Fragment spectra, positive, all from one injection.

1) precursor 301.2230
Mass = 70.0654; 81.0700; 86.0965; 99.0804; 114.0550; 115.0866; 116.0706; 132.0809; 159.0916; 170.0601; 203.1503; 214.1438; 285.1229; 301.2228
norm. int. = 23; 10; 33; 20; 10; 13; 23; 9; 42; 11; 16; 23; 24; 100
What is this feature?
C14H29N4O3+; most likely C14H28N4O3 as [M+H]+. No structure assigned. Class: Carboxylic acids and derivatives. Confidence 0.85. Elutes at 1.9 min.
Peak formulas, by exact mass: 70.0654 = C4H8N+; 81.0700 = C6H9+; 86.0965 = C5H12N+; 99.0804 = C6H11O+; 114.0550 = C5H8NO2+ (C9H21N3O lost); 115.0866 = C5H11N2O+ (C9H18N2O2 lost); 116.0706 = C5H10NO2+ (C9H19N3O lost); 132.0809 = C9H10N+ (C5H19N3O3 lost); 159.0916 = C10H11N2+ (C4H18N2O3 lost); 203.1503 = C8H19N4O2+ (C6H10O lost); 214.1438 = C11H20NO3+ (C3H9N3 lost); 301.2228 = C14H29N4O3+ (precursor)

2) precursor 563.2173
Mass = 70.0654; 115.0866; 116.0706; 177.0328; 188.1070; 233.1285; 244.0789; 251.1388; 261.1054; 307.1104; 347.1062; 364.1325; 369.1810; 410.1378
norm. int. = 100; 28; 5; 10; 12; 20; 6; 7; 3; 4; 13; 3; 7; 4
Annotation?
Best ion formula, uncertain: C26H35N4O8S+. Another ion of the same compound would help confirm this. Confidence 0.82. Elutes at 1.8 min.
Peak formulas, by exact mass: 70.0654 = C4H8N+; 115.0866 = C5H11N2O+; 116.0706 = C5H10NO2+; 188.1070 = C12H14NO+; 233.1285 = C13H17N2O2+; 251.1388 = C13H19N2O3+; 347.1062 = C17H19N2O4S+; 410.1378 = C18H24N3O6S+ (C8H11NO2 lost)

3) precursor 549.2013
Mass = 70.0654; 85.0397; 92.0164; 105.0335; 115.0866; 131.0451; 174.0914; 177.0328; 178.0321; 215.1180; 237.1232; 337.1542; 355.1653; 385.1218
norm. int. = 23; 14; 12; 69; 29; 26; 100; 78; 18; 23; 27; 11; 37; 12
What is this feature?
Formula candidates: C33H29N2O6+ (92% of fragment height); C25H33N4O8S+ (100% of fragment height). If right, neutral C33H28N2O6, [M+H]+. If C33H29N2O6+: peaks explained: 385.1218 C28H17O2+, 337.1542 C20H21N2O3+, 237.1232 C12H17N2O3+, 215.1180 C13H15N2O+, 174.0914 C11H12NO+, 131.0451 C4H7N2O3+, 115.0866 C5H11N2O+, 105.0335 C7H5O+, 85.0397 C3H5N2O+, 70.0654 C4H8N+. Elutes at 1.9 min.

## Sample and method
Source given for the study: environmental samples
Instrument: Q Exactive
Preparation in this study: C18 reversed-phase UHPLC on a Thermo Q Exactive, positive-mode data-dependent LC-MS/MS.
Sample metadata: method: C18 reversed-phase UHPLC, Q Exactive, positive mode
Title: EMP 500 Metabolomics
